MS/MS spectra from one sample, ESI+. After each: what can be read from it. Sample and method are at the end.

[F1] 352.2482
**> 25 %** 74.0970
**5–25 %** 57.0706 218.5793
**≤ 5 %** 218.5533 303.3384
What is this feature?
Ion formula C20H34NO4+; adduct and structure open. Confidence 0.96. Retention time: 5.9 min.
Peaks:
57.0706 = C4H9+
74.0970 = C4H12N+

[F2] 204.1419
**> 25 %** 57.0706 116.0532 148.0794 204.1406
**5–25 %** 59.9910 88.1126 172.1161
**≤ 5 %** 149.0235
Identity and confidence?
Precursor loses CH4O to 172.1161, C4H8 to 148.0794. Fragments with one fitting formula: 88.1126 C5H14N+. Retention time: 5.9 min.

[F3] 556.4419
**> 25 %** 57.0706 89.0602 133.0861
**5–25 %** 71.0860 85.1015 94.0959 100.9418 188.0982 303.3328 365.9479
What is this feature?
[M+NH4]+ of C28H58O9; probably Octaethylene glycol monododecyl ether, CCCCCCCCCCCCOCCOCCOCCOCCOCCOCCOCCOCCO or a near isomer. Class: Organooxygen compounds. Confidence 0.72. Retention time: 5.9 min.
Peaks:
57.0706 = C4H9+
71.0860 = C5H11+
85.1015 = C6H13+
89.0602 = C4H9O2+
133.0861 = C6H13O3+
Candidates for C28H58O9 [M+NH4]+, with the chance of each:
Octaethylene glycol monododecyl ether, CCCCCCCCCCCCOCCOCCOCCOCCOCCOCCOCCOCCO 72%
other 28%

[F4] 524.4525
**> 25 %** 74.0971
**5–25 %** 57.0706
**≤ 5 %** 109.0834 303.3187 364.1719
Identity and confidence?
Ion formula C28H62NO7+; adduct and structure open. This scan alone may not settle the call. Confidence 0.94. Retention time: 5.9 min.
Peaks:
57.0706 = C4H9+

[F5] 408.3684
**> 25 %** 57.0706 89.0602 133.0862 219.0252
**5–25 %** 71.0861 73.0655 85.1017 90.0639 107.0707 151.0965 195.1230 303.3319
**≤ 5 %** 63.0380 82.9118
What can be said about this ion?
Tentatively 2-[2-[2-(2-tetradecoxyethoxy)ethoxy]ethoxy]ethanol, CCCCCCCCCCCCCCOCCOCCOCCOCCO or a related isomer (C22H46O5, [M+NH4]+). Class: Organooxygen compounds. Confidence 0.55. Retention time: 5.9 min.
Peaks:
57.0706 = C4H9+
71.0861 = C5H11+
73.0655 = C4H9O+
85.1017 = C6H13+
107.0707 = C4H11O3+
151.0965 = C6H15O4+
195.1230 = C8H19O5+
Candidates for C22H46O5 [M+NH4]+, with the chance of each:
2-[2-[2-(2-tetradecoxyethoxy)ethoxy]ethoxy]ethanol, CCCCCCCCCCCCCCOCCOCCOCCOCCO 55%
other 45%

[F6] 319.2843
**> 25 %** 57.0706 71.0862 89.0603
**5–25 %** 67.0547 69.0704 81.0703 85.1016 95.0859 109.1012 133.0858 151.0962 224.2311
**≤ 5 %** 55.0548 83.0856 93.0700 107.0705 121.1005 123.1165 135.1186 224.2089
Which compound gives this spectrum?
[M+H]+ of C18H38O4; probably Triethylene Glycol Monododecyl Ether, CCCCCCCCCCCCOCCOCCOCCO or a near isomer. Confidence 0.75. Retention time: 6.0 min.
Peaks:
57.0706 = C4H9+
67.0547 = C5H7+
69.0704 = C5H9+
71.0862 = C5H11+
81.0703 = C6H9+
85.1016 = C6H13+
95.0859 = C7H11+
107.0705 = C4H11O3+
109.1012 = C8H13+
151.0962 = C6H15O4+
Candidates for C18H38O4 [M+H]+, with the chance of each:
Triethylene Glycol Monododecyl Ether, CCCCCCCCCCCCOCCOCCOCCO 75%
other 25%

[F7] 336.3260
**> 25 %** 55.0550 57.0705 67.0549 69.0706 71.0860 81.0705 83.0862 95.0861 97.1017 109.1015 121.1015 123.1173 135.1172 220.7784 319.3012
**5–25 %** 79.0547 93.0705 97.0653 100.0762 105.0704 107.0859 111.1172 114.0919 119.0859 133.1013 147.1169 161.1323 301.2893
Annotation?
A weak lead: FA 22:2 amide, C22H41NO, [M+H]+. Confidence 0.61. Retention time: 6.0 min.
Peaks:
55.0550 = C4H7+
57.0705 = C4H9+
67.0549 = C5H7+
69.0706 = C5H9+
71.0860 = C5H11+
79.0547 = C6H7+
81.0705 = C6H9+
83.0862 = C6H11+
93.0705 = C7H9+
95.0861 = C7H11+
97.0653 = C6H9O+
97.1017 = C7H13+
100.0762 = C5H10NO+
105.0704 = C8H9+
107.0859 = C8H11+
109.1015 = C8H13+
111.1172 = C8H15+
114.0919 = C6H12NO+
119.0859 = C9H11+
121.1015 = C9H13+
123.1173 = C9H15+
133.1013 = C10H13+
135.1172 = C10H15+
147.1169 = C11H15+
161.1323 = C12H17+
301.2893 = C22H37+
319.3012 = C22H39O+

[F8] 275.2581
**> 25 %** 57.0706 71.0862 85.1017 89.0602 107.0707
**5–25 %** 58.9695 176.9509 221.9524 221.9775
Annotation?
[M+H]+ of C16H34O3; probably 2-(2-dodecoxyethoxy)ethanol, CCCCCCCCCCCCOCCOCCO or a near isomer. Confidence 0.76. Retention time: 6.0 min.
Peaks:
57.0706 = C4H9+
71.0862 = C5H11+
85.1017 = C6H13+
107.0707 = C4H11O3+
Candidates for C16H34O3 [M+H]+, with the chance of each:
2-(2-dodecoxyethoxy)ethanol, CCCCCCCCCCCCOCCOCCO 76%
other 24%

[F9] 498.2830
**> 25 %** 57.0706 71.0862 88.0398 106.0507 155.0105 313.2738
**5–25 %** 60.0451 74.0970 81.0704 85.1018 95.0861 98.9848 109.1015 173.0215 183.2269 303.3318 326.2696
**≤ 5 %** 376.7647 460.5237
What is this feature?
A weak lead: LPS 16:0, C22H44NO9P, [M+H]+. Confidence 0.60. Retention time: 6.0 min.
Peaks:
57.0706 = C4H9+
60.0451 = C2H6NO+
71.0862 = C5H11+
74.0970 = C4H12N+
81.0704 = C6H9+
85.1018 = C6H13+
88.0398 = C3H6NO2+
95.0861 = C7H11+
98.9848 = H4O4P+
106.0507 = C3H8NO3+
109.1015 = C8H13+
155.0105 = C3H8O5P+
173.0215 = C3H10O6P+
313.2738 = C19H37O3+
326.2696 = C19H36NO3+

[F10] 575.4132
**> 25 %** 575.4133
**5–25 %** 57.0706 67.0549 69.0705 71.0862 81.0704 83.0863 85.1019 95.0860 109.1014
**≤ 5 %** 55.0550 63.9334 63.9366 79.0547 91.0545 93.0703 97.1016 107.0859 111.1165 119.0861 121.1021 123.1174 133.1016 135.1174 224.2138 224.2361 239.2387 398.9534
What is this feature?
Best ion formula, uncertain: C29H60NaO9+. This ion alone may not settle the call. Confidence 0.81. Retention time: 6.0 min.
Peaks:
55.0550 = C4H7+
57.0706 = C4H9+
67.0549 = C5H7+
69.0705 = C5H9+
71.0862 = C5H11+
79.0547 = C6H7+
81.0704 = C6H9+
83.0863 = C6H11+
85.1019 = C6H13+
91.0545 = C7H7+
93.0703 = C7H9+
95.0860 = C7H11+
97.1016 = C7H13+
107.0859 = C8H11+
109.1014 = C8H13+
111.1165 = C8H15+
119.0861 = C9H11+
121.1021 = C9H13+
123.1174 = C9H15+
133.1016 = C10H13+
135.1174 = C10H15+
575.4133 = C29H60NaO9+ (precursor)

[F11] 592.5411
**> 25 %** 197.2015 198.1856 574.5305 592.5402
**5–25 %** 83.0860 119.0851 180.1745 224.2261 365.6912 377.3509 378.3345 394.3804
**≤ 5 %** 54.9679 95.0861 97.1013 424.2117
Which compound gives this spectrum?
[M+H]+ of C36H69N3O3; best candidate, uncertain: 1,14,27-triazacyclononatriacontane-2,15,28-trione, O=C1CCCCCCCCCCCNC(=O)CCCCCCCCCCCNC(=O)CCCCCCCCCCCN1. Confidence 0.53. Retention time: 6.0 min.
Peaks:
83.0860 = C6H11+
95.0861 = C7H11+
97.1013 = C7H13+
119.0851 = C9H11+
180.1745 = C12H22N+
197.2015 = C12H25N2+
198.1856 = C12H24NO+
394.3804 = C24H48N3O+
574.5305 = C36H68N3O2+
592.5402 = C36H70N3O3+ (precursor)
Candidates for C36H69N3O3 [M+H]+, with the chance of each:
1,14,27-triazacyclononatriacontane-2,15,28-trione, O=C1CCCCCCCCCCCNC(=O)CCCCCCCCCCCNC(=O)CCCCCCCCCCCN1 53%
other 47%

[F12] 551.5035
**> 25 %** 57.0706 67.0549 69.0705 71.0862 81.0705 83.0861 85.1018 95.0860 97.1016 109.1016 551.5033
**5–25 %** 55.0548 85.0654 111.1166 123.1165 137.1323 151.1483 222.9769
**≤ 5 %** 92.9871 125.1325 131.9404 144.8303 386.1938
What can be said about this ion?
Best ion formula, uncertain: C35H67O4+. Retention time: 6.0 min.
Peaks:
55.0548 = C4H7+
57.0706 = C4H9+
67.0549 = C5H7+
69.0705 = C5H9+
71.0862 = C5H11+
81.0705 = C6H9+
83.0861 = C6H11+
85.0654 = C5H9O+
85.1018 = C6H13+
95.0860 = C7H11+
97.1016 = C7H13+
109.1016 = C8H13+
111.1166 = C8H15+
123.1165 = C9H15+
125.1325 = C9H17+
137.1323 = C10H17+
151.1483 = C11H19+
551.5033 = C35H67O4+ (precursor)

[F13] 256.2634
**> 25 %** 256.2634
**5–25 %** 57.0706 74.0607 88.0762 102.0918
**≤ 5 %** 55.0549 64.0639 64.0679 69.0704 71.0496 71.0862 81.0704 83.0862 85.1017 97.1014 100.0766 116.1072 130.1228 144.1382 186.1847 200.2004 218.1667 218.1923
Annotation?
[M+H]+ of C16H33NO; probably Palmitamide, CCCCCCCCCCCCCCCC(N)=O or a near isomer. Confidence 0.88. Retention time: 6.1 min.
Peaks:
55.0549 = C4H7+
57.0706 = C4H9+
69.0704 = C5H9+
71.0496 = C4H7O+
71.0862 = C5H11+
74.0607 = C3H8NO+
83.0862 = C6H11+
85.1017 = C6H13+
88.0762 = C4H10NO+
97.1014 = C7H13+
100.0766 = C5H10NO+
102.0918 = C5H12NO+
116.1072 = C6H14NO+
130.1228 = C7H16NO+
186.1847 = C11H24NO+
200.2004 = C12H26NO+
256.2634 = C16H34NO+ (precursor)
Candidates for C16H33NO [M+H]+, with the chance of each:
Palmitamide, CCCCCCCCCCCCCCCC(N)=O 88%
other 12%

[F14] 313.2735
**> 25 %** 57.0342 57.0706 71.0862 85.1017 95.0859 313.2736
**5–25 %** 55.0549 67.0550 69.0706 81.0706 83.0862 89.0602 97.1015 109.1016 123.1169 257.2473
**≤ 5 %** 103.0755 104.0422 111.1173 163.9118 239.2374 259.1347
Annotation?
Likely the lipid MG 16:0 (C19H38O4, [M+H-H2O]+). Confidence 0.84. Retention time: 6.1 min.
Peaks:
55.0549 = C4H7+
57.0342 = C3H5O+
57.0706 = C4H9+
67.0550 = C5H7+
69.0706 = C5H9+
71.0862 = C5H11+
81.0706 = C6H9+
83.0862 = C6H11+
85.1017 = C6H13+
95.0859 = C7H11+
97.1015 = C7H13+
103.0755 = C5H11O2+
109.1016 = C8H13+
123.1169 = C9H15+
239.2374 = C16H31O+
257.2473 = C16H33O2+
313.2736 = C19H37O3+ (precursor)

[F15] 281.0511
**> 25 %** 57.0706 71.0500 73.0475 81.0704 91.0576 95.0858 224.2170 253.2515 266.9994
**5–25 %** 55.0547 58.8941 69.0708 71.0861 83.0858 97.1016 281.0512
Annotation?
Reads as siloxane background ion. This scan alone may not settle the call. Confidence 0.93. Retention time: 6.1 min.

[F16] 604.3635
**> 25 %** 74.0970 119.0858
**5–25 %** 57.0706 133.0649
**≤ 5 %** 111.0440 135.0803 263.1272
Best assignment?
Tentative formulas, best first: C37H50NO6+, score 0.76. Under C37H50NO6+: peaks explained: 133.0649 C9H9O+, 119.0858 C9H11+, 74.0970 C4H12N+, 57.0706 C4H9+. Retention time: 6.2 min.

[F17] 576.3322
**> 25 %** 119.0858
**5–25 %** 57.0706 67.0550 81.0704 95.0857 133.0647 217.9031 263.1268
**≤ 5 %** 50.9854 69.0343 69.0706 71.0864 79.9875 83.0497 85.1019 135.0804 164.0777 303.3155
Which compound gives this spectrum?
Fragments with one fitting formula: 133.0647 C9H9O+, 119.0858 C9H11+, 95.0857 C7H11+, 81.0704 C6H9+. Tentative formulas, best first: C35H46NO6+, score 0.43. Retention time: 6.2 min.

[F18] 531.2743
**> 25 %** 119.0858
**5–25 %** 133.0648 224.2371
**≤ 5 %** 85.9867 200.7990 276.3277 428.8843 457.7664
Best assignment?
Best ion formula, uncertain: C33H39O6+. This scan alone may not settle the call. Confidence 0.70. Retention time: 6.2 min.
Peaks:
119.0858 = C9H11+
133.0648 = C9H9O+

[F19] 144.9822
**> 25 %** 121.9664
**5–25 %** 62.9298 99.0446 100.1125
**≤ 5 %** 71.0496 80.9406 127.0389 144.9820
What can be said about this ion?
Reads as inorganic or metal-containing ion. Confidence 0.80. Retention time: 6.2 min.

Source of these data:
The study covers: Botrytis cinerea, Bacillus subtilis
Acquired on: Q Exactive HF
Run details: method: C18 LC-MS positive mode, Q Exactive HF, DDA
Dataset: Botrytis-Bacillus - Interaction
